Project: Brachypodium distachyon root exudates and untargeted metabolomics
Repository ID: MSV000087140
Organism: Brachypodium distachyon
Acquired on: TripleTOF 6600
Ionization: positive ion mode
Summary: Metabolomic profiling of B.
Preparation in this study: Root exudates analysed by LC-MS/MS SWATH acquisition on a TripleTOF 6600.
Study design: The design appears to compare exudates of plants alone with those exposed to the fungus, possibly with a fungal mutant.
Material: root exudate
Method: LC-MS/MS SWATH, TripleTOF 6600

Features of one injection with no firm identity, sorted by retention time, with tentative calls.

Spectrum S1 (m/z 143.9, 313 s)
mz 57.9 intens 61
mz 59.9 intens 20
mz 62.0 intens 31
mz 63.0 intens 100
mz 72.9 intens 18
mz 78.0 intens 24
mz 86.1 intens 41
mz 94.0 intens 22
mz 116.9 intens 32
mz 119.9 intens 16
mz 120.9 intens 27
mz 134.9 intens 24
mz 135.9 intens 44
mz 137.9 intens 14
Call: Reads as inorganic or metal-containing ion. This scan alone may not settle the call.

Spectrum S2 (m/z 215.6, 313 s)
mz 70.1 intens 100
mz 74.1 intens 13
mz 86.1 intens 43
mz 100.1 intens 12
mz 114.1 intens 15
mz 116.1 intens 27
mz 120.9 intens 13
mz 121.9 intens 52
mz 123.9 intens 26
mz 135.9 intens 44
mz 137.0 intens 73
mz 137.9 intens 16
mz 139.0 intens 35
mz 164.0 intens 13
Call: Reads as inorganic or metal-containing ion. This scan alone may not settle the call.

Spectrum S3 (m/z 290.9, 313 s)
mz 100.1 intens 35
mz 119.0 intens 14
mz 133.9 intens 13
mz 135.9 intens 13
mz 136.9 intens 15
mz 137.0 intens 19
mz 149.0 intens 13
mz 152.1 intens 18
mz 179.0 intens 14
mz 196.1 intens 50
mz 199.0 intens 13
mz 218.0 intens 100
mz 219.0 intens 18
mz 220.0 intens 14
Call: Reads as inorganic or metal-containing ion. This scan alone may not settle the call.
